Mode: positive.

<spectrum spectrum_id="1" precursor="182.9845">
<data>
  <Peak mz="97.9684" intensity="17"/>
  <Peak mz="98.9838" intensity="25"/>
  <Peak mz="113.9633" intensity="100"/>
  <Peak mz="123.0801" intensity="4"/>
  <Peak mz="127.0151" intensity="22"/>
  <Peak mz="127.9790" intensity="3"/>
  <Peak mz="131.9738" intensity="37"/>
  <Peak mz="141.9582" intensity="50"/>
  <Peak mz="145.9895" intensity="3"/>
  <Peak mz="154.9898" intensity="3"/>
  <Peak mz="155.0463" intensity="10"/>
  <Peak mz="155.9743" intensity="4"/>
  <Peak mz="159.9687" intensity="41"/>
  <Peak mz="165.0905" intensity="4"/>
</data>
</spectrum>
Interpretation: Likely iron adduct ion: FeC5H7N2O2+. Estimated probability 0.93. Elutes at 827 s.

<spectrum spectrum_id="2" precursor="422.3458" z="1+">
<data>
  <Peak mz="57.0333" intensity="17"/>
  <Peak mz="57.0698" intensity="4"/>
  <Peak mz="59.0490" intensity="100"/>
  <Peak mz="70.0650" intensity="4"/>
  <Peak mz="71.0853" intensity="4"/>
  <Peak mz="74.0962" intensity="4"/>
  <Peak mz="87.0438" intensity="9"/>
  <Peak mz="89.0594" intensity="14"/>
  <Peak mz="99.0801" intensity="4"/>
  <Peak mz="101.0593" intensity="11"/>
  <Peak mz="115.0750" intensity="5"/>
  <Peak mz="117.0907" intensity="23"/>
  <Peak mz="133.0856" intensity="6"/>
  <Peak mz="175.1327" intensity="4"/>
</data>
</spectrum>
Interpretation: Likely formula C22H44O6 ([M+NH4]+, ion C22H48NO6+). Estimated probability 0.84. Elutes at 827 s.

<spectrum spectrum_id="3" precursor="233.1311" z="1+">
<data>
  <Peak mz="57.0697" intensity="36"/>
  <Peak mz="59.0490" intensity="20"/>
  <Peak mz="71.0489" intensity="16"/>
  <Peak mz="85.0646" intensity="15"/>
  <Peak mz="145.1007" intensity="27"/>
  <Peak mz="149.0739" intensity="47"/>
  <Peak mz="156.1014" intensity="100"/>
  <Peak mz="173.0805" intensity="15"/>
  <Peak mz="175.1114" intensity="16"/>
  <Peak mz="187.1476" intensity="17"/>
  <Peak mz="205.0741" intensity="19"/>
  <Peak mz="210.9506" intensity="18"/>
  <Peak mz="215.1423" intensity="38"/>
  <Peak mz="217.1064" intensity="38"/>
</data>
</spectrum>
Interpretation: Ion formula probably C10H21N2O2S+. Estimated probability 0.75. Elutes at 827 s.

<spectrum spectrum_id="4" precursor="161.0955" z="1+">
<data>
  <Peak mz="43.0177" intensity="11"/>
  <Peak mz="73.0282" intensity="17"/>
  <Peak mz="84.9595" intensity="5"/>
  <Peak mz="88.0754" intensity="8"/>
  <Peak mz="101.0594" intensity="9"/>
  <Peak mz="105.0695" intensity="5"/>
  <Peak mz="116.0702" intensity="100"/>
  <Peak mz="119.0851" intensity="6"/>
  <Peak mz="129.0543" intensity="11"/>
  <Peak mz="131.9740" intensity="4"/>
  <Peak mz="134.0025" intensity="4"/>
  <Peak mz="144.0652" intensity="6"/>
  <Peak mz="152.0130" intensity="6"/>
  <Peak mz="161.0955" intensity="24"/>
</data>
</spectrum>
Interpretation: Ion formula probably C11H13O+. The call may need more than this one scan. Some main peaks are unassigned, so the spectrum may be mixed. Elutes at 827 s.

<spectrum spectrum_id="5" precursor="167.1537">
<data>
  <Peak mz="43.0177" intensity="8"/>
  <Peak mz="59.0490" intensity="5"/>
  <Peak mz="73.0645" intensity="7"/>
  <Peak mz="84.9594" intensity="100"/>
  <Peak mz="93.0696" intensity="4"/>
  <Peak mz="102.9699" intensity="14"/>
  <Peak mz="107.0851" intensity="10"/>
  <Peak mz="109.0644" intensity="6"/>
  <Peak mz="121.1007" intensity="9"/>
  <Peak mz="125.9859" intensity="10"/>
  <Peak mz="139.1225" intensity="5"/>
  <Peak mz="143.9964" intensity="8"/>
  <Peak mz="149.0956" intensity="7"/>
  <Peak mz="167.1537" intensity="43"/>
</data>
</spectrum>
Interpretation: Ion formula probably C10H19N2+. The call may need more than this one scan. Some main peaks are unassigned, so the spectrum may be mixed. Elutes at 828 s.

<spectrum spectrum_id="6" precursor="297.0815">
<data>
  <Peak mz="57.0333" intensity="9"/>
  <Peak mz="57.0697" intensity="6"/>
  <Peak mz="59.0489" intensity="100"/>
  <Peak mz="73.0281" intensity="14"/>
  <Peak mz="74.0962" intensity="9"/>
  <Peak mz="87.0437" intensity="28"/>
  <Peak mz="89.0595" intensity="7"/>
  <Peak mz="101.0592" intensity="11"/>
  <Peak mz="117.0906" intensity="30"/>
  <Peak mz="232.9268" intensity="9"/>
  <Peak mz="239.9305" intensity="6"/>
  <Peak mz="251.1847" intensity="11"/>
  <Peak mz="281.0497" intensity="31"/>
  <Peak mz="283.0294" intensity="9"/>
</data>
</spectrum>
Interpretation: By mass alone: 101.0592 C5H9O2+, 89.0595 C4H9O2+, 87.0437 C4H7O2+, 74.0962 C4H12N+, 73.0281 C3H5O2+, 59.0489 C3H7O+, 57.0697 C4H9+, 57.0333 C3H5O+. Elutes at 828 s.

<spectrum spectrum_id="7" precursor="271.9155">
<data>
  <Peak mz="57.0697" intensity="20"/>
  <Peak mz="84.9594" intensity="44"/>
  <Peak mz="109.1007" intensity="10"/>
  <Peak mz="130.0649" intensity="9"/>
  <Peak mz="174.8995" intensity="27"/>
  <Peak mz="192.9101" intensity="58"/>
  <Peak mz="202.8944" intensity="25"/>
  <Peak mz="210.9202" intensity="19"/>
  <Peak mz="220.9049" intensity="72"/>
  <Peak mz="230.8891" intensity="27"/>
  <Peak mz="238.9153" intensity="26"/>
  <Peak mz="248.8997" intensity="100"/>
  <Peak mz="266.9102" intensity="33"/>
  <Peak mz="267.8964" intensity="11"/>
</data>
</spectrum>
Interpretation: By mass alone: 57.0697 C4H9+. Elutes at 828 s.

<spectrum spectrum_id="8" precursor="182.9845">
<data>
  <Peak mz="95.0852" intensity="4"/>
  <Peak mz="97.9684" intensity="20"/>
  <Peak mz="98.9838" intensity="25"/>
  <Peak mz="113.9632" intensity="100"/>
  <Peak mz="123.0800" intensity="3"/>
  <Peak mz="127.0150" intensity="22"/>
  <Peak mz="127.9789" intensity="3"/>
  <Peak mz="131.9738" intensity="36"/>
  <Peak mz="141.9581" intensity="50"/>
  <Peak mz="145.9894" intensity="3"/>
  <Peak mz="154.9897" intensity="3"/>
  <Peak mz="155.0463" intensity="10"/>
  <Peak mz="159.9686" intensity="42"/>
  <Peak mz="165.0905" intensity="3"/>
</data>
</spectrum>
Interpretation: Likely iron adduct ion: FeC5H7N2O2+. Estimated probability 0.93. Elutes at 828 s.

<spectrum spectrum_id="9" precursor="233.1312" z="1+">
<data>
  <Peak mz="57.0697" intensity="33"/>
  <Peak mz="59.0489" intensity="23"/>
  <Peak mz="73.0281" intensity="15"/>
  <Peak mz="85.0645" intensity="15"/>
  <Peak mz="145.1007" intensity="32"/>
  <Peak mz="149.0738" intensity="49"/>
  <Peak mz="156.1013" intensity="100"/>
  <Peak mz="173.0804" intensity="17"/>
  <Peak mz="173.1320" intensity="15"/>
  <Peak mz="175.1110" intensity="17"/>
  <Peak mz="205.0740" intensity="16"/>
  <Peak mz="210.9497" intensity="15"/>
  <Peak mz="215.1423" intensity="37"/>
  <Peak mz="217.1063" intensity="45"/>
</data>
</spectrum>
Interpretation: Ion formula probably C10H21N2O2S+. Estimated probability 0.75. Elutes at 828 s.

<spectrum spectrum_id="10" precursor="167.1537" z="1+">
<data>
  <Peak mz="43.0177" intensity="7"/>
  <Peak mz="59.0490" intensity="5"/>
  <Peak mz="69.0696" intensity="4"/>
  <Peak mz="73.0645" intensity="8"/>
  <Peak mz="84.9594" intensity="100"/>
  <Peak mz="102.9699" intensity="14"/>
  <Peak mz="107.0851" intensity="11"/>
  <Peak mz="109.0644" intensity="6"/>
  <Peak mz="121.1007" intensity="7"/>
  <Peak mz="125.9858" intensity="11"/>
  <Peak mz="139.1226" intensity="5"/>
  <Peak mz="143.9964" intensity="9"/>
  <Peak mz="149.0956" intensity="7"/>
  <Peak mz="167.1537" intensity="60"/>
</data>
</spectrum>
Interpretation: Ion formula probably C10H19N2+. The call may need more than this one scan. Some main peaks are unassigned, so the spectrum may be mixed. Elutes at 828 s.

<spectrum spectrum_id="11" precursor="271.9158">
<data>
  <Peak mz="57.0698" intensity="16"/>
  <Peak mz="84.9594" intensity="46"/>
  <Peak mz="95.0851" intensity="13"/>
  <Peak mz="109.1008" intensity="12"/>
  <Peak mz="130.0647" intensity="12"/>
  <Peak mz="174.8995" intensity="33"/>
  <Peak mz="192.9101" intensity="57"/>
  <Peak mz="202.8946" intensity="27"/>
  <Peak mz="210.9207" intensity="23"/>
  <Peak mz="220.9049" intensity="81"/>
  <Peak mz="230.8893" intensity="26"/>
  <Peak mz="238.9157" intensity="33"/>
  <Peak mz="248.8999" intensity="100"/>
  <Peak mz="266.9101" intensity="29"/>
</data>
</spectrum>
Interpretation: By mass alone: 57.0698 C4H9+. Elutes at 828 s.

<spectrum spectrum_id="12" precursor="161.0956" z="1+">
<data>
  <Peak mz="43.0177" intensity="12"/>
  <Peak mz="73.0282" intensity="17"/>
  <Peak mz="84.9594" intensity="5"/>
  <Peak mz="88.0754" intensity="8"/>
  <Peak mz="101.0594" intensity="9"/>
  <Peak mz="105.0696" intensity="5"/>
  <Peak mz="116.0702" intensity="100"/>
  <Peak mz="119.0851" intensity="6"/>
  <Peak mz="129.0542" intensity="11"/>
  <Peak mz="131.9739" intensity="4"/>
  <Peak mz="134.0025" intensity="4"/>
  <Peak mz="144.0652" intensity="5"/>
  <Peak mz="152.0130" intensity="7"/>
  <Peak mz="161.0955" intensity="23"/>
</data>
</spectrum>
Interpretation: Ion formula probably C11H13O+. The call may need more than this one scan. Some main peaks are unassigned, so the spectrum may be mixed. Elutes at 829 s.

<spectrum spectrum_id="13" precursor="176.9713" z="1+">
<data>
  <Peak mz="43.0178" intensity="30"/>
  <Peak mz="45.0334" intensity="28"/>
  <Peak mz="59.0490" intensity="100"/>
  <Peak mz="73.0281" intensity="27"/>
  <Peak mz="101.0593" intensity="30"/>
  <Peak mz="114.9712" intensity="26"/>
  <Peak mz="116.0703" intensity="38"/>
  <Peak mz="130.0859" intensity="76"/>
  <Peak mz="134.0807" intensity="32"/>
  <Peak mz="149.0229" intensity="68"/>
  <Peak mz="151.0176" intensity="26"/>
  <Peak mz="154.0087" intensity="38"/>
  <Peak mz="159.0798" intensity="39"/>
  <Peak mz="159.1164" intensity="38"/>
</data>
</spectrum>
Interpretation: Unknown. Elutes at 829 s.

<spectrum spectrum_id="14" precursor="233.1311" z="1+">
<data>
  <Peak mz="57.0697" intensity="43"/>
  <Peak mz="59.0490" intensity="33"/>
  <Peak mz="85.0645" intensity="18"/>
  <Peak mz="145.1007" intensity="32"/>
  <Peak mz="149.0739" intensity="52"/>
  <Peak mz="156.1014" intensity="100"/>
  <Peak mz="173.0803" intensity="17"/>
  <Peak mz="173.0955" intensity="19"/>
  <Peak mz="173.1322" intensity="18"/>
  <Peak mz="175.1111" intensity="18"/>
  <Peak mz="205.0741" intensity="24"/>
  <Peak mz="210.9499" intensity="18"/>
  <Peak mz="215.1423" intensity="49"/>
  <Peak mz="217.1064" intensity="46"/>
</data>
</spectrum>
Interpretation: Ion formula probably C10H21N2O2S+. Estimated probability 0.75. Elutes at 829 s.

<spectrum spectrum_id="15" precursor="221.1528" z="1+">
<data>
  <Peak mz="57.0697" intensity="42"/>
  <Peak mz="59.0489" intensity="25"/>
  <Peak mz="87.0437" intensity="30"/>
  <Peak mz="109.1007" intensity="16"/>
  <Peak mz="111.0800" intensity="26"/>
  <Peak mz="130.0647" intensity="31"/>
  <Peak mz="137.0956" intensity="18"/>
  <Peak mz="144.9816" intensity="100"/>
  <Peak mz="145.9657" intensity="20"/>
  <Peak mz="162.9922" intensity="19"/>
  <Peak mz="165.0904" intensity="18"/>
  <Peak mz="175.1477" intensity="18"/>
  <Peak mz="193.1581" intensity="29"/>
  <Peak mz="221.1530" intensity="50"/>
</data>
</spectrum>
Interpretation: Likely formula C14H20O2 ([M+H]+, ion C14H21O2+). Estimated probability 0.90. Elutes at 829 s.

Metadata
Organism: Archangium primigenium
Acquired on: Orbitrap Fusion
Method: Orbitrap Fusion
Dataset: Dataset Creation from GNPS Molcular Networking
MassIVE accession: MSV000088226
